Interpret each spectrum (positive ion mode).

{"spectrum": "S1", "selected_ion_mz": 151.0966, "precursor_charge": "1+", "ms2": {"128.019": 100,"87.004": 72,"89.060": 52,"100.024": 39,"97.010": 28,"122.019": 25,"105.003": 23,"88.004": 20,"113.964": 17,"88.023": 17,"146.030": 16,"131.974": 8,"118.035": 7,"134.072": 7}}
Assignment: Composition C6H15O4+; not identified further. Some main peaks are unassigned, so the spectrum may be mixed. RT = 4.3 min

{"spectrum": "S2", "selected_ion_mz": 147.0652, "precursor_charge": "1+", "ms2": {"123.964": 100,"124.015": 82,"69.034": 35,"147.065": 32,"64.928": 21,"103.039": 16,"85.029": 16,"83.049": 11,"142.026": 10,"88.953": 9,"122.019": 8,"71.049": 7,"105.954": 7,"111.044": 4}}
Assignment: Composition C6H11O4+; not identified further. Possibly formed in the source. Some main peaks are unassigned, so the spectrum may be mixed. RT = 4.4 min

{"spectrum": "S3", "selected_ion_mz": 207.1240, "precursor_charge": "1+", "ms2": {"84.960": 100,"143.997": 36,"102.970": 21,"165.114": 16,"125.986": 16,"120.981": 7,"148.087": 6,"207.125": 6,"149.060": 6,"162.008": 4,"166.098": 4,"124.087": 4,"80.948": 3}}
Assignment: Tentative composition C10H15N4O+. The call may need more than this one scan. Some main peaks are unassigned, so the spectrum may be mixed. RT = 4.4 min

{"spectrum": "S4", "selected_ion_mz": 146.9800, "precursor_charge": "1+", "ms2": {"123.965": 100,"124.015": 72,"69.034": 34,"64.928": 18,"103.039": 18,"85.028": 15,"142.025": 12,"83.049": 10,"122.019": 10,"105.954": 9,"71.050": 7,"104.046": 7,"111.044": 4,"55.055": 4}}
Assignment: No confident formula. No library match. RT = 4.4 min

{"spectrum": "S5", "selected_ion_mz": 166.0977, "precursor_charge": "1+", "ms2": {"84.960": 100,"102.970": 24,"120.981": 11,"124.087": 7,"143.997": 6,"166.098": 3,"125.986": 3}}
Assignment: Tentative composition C8H12N3O+. The call may need more than this one scan. Some main peaks are unassigned, so the spectrum may be mixed. RT = 4.4 min

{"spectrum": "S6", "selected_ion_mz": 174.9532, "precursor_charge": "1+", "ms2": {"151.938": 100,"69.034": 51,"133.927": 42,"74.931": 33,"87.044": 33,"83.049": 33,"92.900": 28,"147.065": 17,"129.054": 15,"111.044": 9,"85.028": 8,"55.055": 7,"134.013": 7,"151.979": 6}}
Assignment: Likely inorganic or metal-containing ion. A better scan would help confirm this. (p = 0.78). RT = 4.4 min

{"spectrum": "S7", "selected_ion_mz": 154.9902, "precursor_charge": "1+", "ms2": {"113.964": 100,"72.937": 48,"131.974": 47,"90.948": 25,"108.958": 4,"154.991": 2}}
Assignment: Likely inorganic or metal-containing ion. (p = 0.80). RT = 4.5 min

{"spectrum": "S8", "selected_ion_mz": 194.1176, "precursor_charge": "1+", "ms2": {"194.118": [100, "precursor"],"135.044": [55, "C8H7O2+"],"58.066": [17, "C3H8N+"],"107.049": [2, "C7H7O+"],"136.048": 2,"89.060": 2}}
Assignment: Tentatively (4-carboxyphenyl)methyl-trimethylazanium, C[N+](C)(C)Cc1ccc(C(=O)O)cc1 (C11H16NO2, [M]+). (p = 0.58). RT = 4.5 min.
Structure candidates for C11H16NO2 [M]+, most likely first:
0.58 (4-carboxyphenyl)methyl-trimethylazanium, C[N+](C)(C)Cc1ccc(C(=O)O)cc1
0.06 (3-carboxyphenyl)methyl-trimethylazanium, C[N+](C)(C)Cc1cccc(C(=O)O)c1
0.36 not listed

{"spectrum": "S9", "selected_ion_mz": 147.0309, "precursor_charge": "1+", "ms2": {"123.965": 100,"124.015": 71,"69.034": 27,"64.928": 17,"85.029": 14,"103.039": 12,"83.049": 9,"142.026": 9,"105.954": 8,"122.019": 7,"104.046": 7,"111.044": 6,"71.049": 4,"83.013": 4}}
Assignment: No confident formula. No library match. RT = 4.5 min

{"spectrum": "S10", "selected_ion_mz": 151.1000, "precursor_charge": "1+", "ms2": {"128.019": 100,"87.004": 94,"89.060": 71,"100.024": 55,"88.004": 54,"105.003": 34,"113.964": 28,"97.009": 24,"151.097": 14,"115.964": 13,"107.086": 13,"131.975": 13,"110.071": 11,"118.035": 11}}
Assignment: No confident formula. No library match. RT = 4.5 min

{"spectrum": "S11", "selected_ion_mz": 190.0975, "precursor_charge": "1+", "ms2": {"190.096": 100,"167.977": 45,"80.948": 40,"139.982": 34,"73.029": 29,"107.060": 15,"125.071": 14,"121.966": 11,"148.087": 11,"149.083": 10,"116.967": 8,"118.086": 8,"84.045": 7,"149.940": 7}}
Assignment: Neutral losses: C2H2O to 148.087. No confident formula. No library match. RT = 4.5 min

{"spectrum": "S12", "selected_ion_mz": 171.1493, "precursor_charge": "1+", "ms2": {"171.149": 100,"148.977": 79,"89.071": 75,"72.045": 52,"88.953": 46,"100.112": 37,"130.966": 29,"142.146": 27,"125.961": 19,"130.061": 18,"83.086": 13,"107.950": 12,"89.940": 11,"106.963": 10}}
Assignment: C9H19N2O+; most likely C9H18N2O as [M+H]+. No structure assigned. RT = 4.5 min

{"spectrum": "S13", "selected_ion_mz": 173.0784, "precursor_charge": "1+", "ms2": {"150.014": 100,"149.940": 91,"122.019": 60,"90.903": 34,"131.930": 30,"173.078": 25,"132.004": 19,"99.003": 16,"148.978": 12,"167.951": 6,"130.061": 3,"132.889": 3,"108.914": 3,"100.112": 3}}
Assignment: Tentative composition C6H14NaO4+. A better scan would help confirm this. Some main peaks are unassigned, so the spectrum may be mixed. RT = 4.6 min

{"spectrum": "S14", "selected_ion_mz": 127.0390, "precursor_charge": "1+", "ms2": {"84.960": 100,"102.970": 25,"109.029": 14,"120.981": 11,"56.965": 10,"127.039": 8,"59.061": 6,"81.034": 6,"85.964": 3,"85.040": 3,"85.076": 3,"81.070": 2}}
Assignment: Tentative composition C6H7O3+. Some main peaks are unassigned, so the spectrum may be mixed. RT = 4.6 min

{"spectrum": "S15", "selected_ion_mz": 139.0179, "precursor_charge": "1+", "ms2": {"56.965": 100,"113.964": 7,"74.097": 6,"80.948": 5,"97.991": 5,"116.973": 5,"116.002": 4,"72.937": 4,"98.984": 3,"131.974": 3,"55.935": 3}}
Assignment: Likely inorganic or metal-containing ion. (p = 0.80). RT = 4.6 min

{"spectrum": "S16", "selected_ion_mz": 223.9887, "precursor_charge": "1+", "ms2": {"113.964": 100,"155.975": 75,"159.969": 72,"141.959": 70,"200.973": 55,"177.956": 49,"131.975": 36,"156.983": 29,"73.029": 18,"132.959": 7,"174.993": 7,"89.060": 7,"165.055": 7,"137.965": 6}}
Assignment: Likely inorganic or metal-containing ion. (p = 0.80). RT = 4.6 min

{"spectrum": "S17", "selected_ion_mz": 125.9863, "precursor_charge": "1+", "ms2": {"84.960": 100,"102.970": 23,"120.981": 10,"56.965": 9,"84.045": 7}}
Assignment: Reads as calcium adduct ion (CaC3H4NO2+). (p = 0.65). RT = 4.7 min

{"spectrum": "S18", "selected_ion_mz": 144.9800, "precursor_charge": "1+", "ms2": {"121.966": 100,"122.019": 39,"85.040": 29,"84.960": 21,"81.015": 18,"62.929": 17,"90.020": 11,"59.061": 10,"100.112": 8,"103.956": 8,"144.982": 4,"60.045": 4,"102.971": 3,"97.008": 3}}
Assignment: Likely inorganic or metal-containing ion. A better scan would help confirm this. (p = 0.78). RT = 4.7 min

{"spectrum": "S19", "selected_ion_mz": 239.1488, "precursor_charge": "1+", "ms2": {"89.060": [100, "C4H9O2+ (piece *CCOCCO)"],"133.086": [37, "C6H13O3+ (piece *CCOCCOCCO)"],"73.029": [11, "C3H5O2+"],"195.123": [9, "C8H19O5+"],"166.807": 8,"87.044": [8, "C4H7O2+"],"105.033": [7, "C7H5O+"],"99.080": [6, "C6H11O+"],"211.808": 6,"169.039": 6,"74.932": 6,"70.878": 5,"72.031": 5}}
Assignment: [M+H]+ of C10H22O6, probably pentaethylene glycol, OCCOCCOCCOCCOCCO. Class: Organooxygen compounds. (p = 0.84). RT = 4.7 min.
Structure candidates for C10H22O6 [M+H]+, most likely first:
0.84 pentaethylene glycol, OCCOCCOCCOCCOCCO
0.16 not listed

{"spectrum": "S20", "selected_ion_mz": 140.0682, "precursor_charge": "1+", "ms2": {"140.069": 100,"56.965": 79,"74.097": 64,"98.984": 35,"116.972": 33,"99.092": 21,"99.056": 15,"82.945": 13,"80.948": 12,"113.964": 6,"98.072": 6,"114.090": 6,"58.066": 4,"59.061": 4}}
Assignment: No confident formula. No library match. RT = 4.7 min

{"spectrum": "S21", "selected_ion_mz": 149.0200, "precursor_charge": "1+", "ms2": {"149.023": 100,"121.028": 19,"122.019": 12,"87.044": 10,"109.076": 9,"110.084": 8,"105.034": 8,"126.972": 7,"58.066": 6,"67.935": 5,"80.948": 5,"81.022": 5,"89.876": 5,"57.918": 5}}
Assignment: No confident formula. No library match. RT = 4.7 min

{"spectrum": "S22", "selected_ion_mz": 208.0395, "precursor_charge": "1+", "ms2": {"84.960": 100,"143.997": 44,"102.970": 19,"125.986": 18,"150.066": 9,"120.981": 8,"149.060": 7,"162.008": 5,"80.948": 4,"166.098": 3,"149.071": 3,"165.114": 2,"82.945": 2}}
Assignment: Reads as calcium adduct ion (CaC7H10N3O2+). (p = 0.80). RT = 4.7 min

{"spectrum": "S23", "selected_ion_mz": 228.1958, "precursor_charge": "1+", "ms2": {"163.940": 100,"95.086": [86, "C7H11+"],"109.101": [85, "C8H13+"],"175.148": [58, "C13H19+"],"83.086": [53, "C6H11+"],"193.159": [43, "C13H21O+"],"55.055": [22, "C4H7+"],"181.951": 21,"97.101": [20, "C7H13+"],"135.117": [20, "C10H15+"],"69.070": [19, "C5H9+"],"81.070": [19, "C6H9+"],"84.960": 16,"97.064": [15, "C6H9O+"]}}
Assignment: Composition C13H26NO2+; not identified further. (p = 1.00). RT = 4.7 min

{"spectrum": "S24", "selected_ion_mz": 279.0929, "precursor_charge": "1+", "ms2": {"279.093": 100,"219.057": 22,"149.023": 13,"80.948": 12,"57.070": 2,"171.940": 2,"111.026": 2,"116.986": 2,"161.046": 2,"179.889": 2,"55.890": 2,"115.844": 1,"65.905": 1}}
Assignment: Composition C18H16OP+; not identified further. RT = 4.7 min

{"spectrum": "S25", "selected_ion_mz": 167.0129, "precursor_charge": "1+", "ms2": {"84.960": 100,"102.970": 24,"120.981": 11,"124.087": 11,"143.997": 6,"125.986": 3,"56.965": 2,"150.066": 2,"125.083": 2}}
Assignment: Likely inorganic or metal-containing ion. (p = 0.80). RT = 4.7 min

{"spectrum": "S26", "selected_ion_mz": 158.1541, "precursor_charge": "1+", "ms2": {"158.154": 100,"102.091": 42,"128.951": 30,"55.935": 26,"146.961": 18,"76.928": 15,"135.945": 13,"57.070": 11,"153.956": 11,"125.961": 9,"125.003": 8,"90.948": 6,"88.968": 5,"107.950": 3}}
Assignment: C9H20NO+; most likely C9H19NO as [M+H]+. No structure assigned. RT = 4.7 min

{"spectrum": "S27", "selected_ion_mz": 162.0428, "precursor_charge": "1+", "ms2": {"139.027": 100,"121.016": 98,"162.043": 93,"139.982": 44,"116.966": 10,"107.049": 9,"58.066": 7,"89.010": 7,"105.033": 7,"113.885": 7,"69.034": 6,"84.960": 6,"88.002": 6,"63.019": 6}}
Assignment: No confident formula. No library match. RT = 4.7 min

{"spectrum": "S28", "selected_ion_mz": 247.1664, "precursor_charge": "1+", "ms2": {"124.087": [100, "C6H10N3+"],"247.166": [2, "precursor"],"148.087": 2}}
Assignment: Tentative composition C12H19N6+. (p = 0.79). RT = 4.7 min

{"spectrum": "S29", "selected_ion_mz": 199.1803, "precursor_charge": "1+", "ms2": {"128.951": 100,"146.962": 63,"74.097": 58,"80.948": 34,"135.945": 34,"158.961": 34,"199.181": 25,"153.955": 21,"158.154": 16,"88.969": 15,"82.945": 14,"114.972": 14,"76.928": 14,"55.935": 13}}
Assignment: Tentative composition C11H23N2O+. Some main peaks are unassigned, so the spectrum may be mixed. RT = 4.8 min

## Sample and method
MS platform: Q Exactive
Method: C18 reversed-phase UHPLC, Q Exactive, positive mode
Run type: blank
Project: EMP 500 Metabolomics
MassIVE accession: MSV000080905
